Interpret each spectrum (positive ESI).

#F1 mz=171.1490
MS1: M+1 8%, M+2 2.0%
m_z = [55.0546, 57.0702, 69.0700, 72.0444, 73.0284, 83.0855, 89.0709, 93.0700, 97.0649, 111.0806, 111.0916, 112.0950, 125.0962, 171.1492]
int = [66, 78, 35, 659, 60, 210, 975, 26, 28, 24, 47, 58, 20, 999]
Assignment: Ion C9H19N2O+, likely [M+H]+ of C9H18N2O; structure open. (p = 0.89). Observed at 2525 s.
Ranked candidates for C9H18N2O [M+H]+: 3-Cyclohexyl-1,1-dimethylurea, CN(C)C(=O)NC1CCCCC1 0.28; none of these 0.72
Peak assignments: m/z 55.0546 C4H7+; m/z 57.0702 C4H9+; m/z 72.0444 C3H6NO+ loss of C6H13N; m/z 83.0855 C6H11+ loss of C3H8N2O; m/z 89.0709 C3H9N2O+ loss of C6H10; m/z 111.0916 C6H11N2+ loss of C3H8O; m/z 171.1492 C9H19N2O+ (precursor)

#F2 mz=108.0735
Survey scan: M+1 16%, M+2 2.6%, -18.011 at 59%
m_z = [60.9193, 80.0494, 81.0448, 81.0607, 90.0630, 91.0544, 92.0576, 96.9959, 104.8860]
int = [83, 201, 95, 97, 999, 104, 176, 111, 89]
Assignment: Ion formula probably C4H11O3+. What was isolated is the M+1 isotope of that ion. Observed at 2526 s.

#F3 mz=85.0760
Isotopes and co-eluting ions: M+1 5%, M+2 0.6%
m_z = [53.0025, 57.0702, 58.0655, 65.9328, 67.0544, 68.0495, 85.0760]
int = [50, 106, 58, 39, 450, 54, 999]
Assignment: Ion C4H9N2+, likely [M+H]+ of C4H8N2; structure open. Observed at 2527 s.

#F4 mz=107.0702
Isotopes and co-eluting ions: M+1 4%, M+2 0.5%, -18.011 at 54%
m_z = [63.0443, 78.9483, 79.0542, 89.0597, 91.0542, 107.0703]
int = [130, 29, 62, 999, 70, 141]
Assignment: Likely Diethylene glycol, OCCOCCO (C4H10O3, [M+H]+). Class: Organooxygen compounds. (p = 0.71). Observed at 2530 s.
Ranked candidates for C4H10O3 [M+H]+: Diethylene glycol, OCCOCCO 0.71; none of these 0.29
Peak assignments: m/z 63.0443 C2H7O2+ loss of C2H4O; m/z 89.0597 C4H9O2+ loss of H2O; m/z 107.0703 C4H11O3+ (precursor)

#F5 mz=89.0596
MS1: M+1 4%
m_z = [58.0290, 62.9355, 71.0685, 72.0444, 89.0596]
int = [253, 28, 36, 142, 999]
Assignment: Ion formula probably C4H9O2+. Another ion of the same compound would help confirm this. Observed at 2532 s.

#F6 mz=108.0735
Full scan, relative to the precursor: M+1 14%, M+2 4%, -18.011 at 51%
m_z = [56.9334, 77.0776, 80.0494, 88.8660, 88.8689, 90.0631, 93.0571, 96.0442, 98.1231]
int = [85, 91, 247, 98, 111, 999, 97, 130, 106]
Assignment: Ion formula probably C4H11O3+. What was isolated is the M+1 isotope of that ion. Observed at 2534 s.

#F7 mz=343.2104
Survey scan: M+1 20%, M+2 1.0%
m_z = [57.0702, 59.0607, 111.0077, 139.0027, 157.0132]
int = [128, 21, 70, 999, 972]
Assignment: Tentatively tributyl (Z)-prop-1-ene-1,2,3-tricarboxylate, CCCCOC(=O)C=C(CC(=O)OCCCC)C(=O)OCCCC or a related isomer (C18H30O6, [M+H]+). Class: Carboxylic acids and derivatives. (p = 0.53). Observed at 2534 s.
Peak assignments: m/z 57.0702 C4H9+; m/z 111.0077 C5H3O3+; m/z 157.0132 C6H5O5+

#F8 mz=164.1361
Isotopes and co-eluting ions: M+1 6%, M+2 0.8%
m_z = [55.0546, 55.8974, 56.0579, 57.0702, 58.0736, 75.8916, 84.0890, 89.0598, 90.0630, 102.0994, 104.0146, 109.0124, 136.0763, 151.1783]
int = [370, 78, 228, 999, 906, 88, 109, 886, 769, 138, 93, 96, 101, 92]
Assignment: No formula scored well. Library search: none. Observed at 2535 s.

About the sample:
Organism or sample type: Mus musculus
MS platform: Thermo Exactive Plus Orbitrap
Sample metadata: method: HILIC, positive mode; treatment: medium control (no LPS, complete medium); time: 9 h; material: bone marrow-derived macrophages; genotype: wild type; chromatography: HILIC; XBridge BEH Amide (150 x 2.1mm, 2.5um)
Data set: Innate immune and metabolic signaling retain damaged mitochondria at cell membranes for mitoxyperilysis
